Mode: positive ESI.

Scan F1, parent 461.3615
[387.205, 4]|[387.167, 7]|[255.119, 10]|[248.981, 4]|[181.084, 7] = C10H13O3+|[177.158, 4]|[149.023, 100] = C8H5O3+|[137.057, 5]|[123.080, 5] = C8H11O+|[109.101, 10] = C8H13+|[107.086, 4] = C8H11+|[95.085, 7] = C7H11+.
Identity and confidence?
Likely formula C29H48O4 ([M+H]+, ion C29H49O4+). A better scan would help confirm this. Estimated probability 0.72. Observed at 76.8 min.

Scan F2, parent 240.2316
[223.183, 7]|[222.231, 19]|[198.171, 5]|[182.065, 5]|[181.159, 100] = C12H21O+|[180.074, 11]|[164.196, 11]|[155.189, 5]|[141.131, 7]|[100.104, 30].
Which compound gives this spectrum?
Ion formula probably C15H30NO+. Estimated probability 0.70. Observed at 76.8 min.

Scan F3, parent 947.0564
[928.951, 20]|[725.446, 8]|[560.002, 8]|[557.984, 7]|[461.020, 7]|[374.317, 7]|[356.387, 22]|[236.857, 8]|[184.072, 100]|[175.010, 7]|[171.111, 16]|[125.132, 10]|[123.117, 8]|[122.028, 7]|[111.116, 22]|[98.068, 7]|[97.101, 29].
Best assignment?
Fragments with one fitting formula: 125.132 C9H17+, 123.117 C9H15+, 111.116 C8H15+, 97.101 C7H13+. Observed at 74.9 min.

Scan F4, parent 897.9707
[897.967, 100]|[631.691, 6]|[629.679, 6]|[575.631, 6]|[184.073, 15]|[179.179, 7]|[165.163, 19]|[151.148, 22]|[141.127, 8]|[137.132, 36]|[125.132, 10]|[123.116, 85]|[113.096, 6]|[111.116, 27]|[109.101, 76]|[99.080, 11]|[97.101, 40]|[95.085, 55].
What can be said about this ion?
Fragments with one fitting formula: 165.163 C12H21+, 151.148 C11H19+, 137.132 C10H17+, 125.132 C9H17+, 123.116 C9H15+, 111.116 C8H15+, 109.101 C8H13+, 97.101 C7H13+, 95.085 C7H11+. Observed at 74.8 min.

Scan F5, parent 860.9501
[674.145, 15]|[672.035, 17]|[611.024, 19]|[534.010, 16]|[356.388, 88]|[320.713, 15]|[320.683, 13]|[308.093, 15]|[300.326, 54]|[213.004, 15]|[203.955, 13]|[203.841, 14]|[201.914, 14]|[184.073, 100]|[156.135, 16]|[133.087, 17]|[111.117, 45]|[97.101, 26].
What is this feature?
Fragments with one fitting formula: 111.117 C8H15+, 97.101 C7H13+. Observed at 74.7 min.

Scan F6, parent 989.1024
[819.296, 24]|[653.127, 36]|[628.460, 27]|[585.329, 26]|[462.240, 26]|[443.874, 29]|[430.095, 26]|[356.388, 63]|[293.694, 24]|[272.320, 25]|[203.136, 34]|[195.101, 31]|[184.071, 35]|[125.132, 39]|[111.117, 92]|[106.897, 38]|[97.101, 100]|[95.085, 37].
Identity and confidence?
Fragments with one fitting formula: 125.132 C9H17+, 111.117 C8H15+, 97.101 C7H13+, 95.085 C7H11+. Observed at 75.5 min.

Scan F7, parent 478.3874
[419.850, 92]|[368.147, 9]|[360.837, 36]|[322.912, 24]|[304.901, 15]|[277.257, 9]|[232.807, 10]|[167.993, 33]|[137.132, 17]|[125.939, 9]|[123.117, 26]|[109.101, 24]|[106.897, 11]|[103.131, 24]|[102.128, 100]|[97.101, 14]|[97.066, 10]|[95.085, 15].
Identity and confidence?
Ion formula probably C29H52NO4+. A better scan would help confirm this. Observed at 75.3 min.

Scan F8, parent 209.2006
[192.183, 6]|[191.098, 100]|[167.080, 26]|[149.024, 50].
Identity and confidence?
Composition C13H25N2+; not identified further. A better scan would help confirm this. Much of the strong signal is not assigned to this ion. Observed at 76.2 min.

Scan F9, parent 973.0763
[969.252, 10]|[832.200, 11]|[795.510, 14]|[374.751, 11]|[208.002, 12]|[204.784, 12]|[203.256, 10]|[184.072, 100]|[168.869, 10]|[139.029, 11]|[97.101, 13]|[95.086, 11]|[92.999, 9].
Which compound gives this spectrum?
Fragments with one fitting formula: 97.101 C7H13+, 95.086 C7H11+. Observed at 76.1 min.

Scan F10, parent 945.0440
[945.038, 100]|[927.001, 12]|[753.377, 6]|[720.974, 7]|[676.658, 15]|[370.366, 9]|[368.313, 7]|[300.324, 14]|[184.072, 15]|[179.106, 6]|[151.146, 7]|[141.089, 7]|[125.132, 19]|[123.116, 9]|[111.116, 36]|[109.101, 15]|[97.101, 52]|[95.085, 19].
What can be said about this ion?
Fragments with one fitting formula: 125.132 C9H17+, 111.116 C8H15+, 109.101 C8H13+, 97.101 C7H13+, 95.085 C7H11+. Observed at 74.8 min.

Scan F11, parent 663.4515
[663.453, 10] = C42H64O4P+ precursor|[607.389, 53] = C38H56O4P+|[551.327, 100] = C34H48O4P+|[495.264, 76] = C30H40O4P+|[439.201, 5] = C26H32O4P+.
What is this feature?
[M+H]+ of C42H63O4P; probably Tris(2,4-di-tert-butylphenyl)phosphate, CC(C)(C)c1ccc(OP(=O)(Oc2ccc(C(C)(C)C)cc2C(C)(C)C)Oc2ccc(C(C)(C)C)cc2C(C)(C)C)c(C(C)(C)C)c1 or a near isomer. Estimated probability 0.75. Observed at 76.6 min.
Possible structures for C42H63O4P [M+H]+ (probability): Tris(2,4-di-tert-butylphenyl)phosphate, CC(C)(C)c1ccc(OP(=O)(Oc2ccc(C(C)(C)C)cc2C(C)(C)C)Oc2ccc(C(C)(C)C)cc2C(C)(C)C)c(C(C)(C)C)c1 0.49 | tris(3,5-ditert-butylphenyl) phosphate, CC(C)(C)c1cc(OP(=O)(Oc2cc(C(C)(C)C)cc(C(C)(C)C)c2)Oc2cc(C(C)(C)C)cc(C(C)(C)C)c2)cc(C(C)(C)C)c1 0.04 | other 0.47

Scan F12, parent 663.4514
[663.452, 14] = C42H64O4P+ precursor|[607.389, 61] = C38H56O4P+|[551.326, 100] = C34H48O4P+|[538.589, 4]|[495.264, 63] = C30H40O4P+|[356.387, 11].
Which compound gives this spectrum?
[M+H]+ of C42H63O4P; probably Tris(2,4-di-tert-butylphenyl)phosphate, CC(C)(C)c1ccc(OP(=O)(Oc2ccc(C(C)(C)C)cc2C(C)(C)C)Oc2ccc(C(C)(C)C)cc2C(C)(C)C)c(C(C)(C)C)c1 or a near isomer. Class: Organic phosphoric acids and derivatives. Estimated probability 0.74. Observed at 75.6 min.
Possible structures for C42H63O4P [M+H]+ (probability): Tris(2,4-di-tert-butylphenyl)phosphate, CC(C)(C)c1ccc(OP(=O)(Oc2ccc(C(C)(C)C)cc2C(C)(C)C)Oc2ccc(C(C)(C)C)cc2C(C)(C)C)c(C(C)(C)C)c1 0.48 | tris(3,5-ditert-butylphenyl) phosphate, CC(C)(C)c1cc(OP(=O)(Oc2cc(C(C)(C)C)cc(C(C)(C)C)c2)Oc2cc(C(C)(C)C)cc(C(C)(C)C)c2)cc(C(C)(C)C)c1 0.04 | other 0.48

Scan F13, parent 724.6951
[677.376, 35]|[670.818, 45]|[596.503, 37]|[422.064, 31]|[277.734, 35]|[266.282, 50] = C18H36N+|[123.116, 66] = C9H15+|[121.101, 43] = C9H13+|[119.086, 81] = C9H11+|[111.118, 30] = C8H15+|[109.101, 100] = C8H13+|[105.070, 47] = C8H9+|[95.085, 87] = C7H11+|[93.070, 53] = C7H9+|[91.054, 44] = C7H7+.
Identity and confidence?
Ion formula probably C49H90NO2+. Estimated probability 0.80. Observed at 74.4 min.

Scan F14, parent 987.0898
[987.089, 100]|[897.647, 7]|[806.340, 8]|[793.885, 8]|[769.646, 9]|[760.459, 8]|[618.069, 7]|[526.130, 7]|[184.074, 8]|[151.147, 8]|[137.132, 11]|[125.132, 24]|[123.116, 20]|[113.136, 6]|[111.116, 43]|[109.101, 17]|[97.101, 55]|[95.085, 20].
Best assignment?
Fragments with one fitting formula: 137.132 C10H17+, 125.132 C9H17+, 123.116 C9H15+, 111.116 C8H15+, 109.101 C8H13+, 97.101 C7H13+, 95.085 C7H11+. Observed at 75.4 min.

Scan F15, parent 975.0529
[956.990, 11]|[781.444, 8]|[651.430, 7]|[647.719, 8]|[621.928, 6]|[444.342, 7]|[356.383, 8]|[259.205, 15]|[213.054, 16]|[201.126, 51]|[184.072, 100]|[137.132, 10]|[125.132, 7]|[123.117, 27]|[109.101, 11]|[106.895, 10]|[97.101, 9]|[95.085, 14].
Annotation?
Fragments with one fitting formula: 137.132 C10H17+, 125.132 C9H17+, 123.117 C9H15+, 109.101 C8H13+, 97.101 C7H13+, 95.085 C7H11+. Observed at 74.8 min.

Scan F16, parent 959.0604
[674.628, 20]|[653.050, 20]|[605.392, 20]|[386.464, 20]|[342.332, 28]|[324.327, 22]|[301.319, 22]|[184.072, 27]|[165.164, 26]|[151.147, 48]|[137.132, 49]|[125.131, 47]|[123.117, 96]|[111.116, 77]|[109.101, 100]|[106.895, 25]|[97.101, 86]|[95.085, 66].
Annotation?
Fragments with one fitting formula: 165.164 C12H21+, 151.147 C11H19+, 137.132 C10H17+, 125.131 C9H17+, 123.117 C9H15+, 111.116 C8H15+, 109.101 C8H13+, 97.101 C7H13+, 95.085 C7H11+. Observed at 75.1 min.

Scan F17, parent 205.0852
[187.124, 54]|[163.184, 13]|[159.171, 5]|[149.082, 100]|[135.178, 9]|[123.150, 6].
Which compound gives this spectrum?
Composition C12H13O3+; not identified further. A better scan would help confirm this. Much of the strong signal is not assigned to this ion. Observed at 75.4 min.

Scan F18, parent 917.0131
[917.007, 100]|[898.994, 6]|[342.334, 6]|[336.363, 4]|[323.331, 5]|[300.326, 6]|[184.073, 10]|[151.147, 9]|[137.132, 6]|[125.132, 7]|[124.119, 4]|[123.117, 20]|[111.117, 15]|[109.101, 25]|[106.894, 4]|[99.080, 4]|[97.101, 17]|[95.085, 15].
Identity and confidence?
Fragments with one fitting formula: 151.147 C11H19+, 137.132 C10H17+, 125.132 C9H17+, 123.117 C9H15+, 111.117 C8H15+, 109.101 C8H13+, 97.101 C7H13+, 95.085 C7H11+. Observed at 74.5 min.

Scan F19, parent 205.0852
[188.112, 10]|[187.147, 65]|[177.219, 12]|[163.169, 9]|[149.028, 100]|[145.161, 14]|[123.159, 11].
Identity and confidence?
Ion formula probably C12H13O3+. A better scan would help confirm this. Much of the strong signal is not assigned to this ion. Observed at 76.4 min.

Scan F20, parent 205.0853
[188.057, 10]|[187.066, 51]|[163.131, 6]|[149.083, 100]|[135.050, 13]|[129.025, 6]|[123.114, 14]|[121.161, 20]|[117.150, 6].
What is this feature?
Composition C12H13O3+; not identified further. A better scan would help confirm this. Much of the strong signal is not assigned to this ion. Observed at 74.3 min.

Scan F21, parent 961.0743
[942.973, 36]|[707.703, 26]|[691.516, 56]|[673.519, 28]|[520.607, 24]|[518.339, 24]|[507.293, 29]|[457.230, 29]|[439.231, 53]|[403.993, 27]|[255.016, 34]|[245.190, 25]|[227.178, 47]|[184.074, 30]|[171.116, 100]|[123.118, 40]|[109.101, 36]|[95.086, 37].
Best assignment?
Fragments with one fitting formula: 171.116 C13H15+, 123.118 C9H15+, 109.101 C8H13+, 95.086 C7H11+. Observed at 75.2 min.

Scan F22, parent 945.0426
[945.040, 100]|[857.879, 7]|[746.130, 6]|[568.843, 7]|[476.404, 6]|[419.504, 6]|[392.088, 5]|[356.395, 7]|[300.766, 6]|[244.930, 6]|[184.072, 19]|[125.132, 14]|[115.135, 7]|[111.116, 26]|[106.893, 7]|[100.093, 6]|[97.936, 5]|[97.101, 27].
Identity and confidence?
Fragments with one fitting formula: 125.132 C9H17+, 111.116 C8H15+, 97.101 C7H13+. Observed at 75.7 min.

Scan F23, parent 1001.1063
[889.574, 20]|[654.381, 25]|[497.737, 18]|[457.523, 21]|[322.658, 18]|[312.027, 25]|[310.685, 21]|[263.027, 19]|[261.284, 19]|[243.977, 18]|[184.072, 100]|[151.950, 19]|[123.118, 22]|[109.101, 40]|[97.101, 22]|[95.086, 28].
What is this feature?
Fragments with one fitting formula: 123.118 C9H15+, 109.101 C8H13+, 97.101 C7H13+, 95.086 C7H11+. Observed at 75.8 min.

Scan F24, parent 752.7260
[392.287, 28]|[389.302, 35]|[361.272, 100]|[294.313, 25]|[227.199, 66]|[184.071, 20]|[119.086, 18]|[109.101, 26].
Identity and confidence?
Ion formula probably C51H94NO2+. A better scan would help confirm this. Observed at 75.0 min.

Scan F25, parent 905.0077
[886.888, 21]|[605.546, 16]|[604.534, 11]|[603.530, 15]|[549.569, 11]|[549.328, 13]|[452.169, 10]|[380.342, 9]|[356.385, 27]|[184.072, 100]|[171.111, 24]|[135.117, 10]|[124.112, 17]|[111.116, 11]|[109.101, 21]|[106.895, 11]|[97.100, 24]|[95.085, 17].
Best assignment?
Fragments with one fitting formula: 135.117 C10H15+, 124.112 C8H14N+, 111.116 C8H15+, 109.101 C8H13+, 97.100 C7H13+, 95.085 C7H11+. Observed at 74.3 min.

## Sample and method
Sample origin: Homo sapiens
MS platform: LTQ Orbitrap Velos
Study design: Lipidomics of primary human lung fibroblasts infected with recombinant MERS coronavirus (icMERS-CoV) or mock-infected, sampled over a 0 to 48 h time course. The design aims to capture host lipid responses to infection.
Method: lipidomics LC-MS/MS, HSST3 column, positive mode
Treatment: mock infection (control)
Material: primary lung fibroblasts
Time: 12 h
Project: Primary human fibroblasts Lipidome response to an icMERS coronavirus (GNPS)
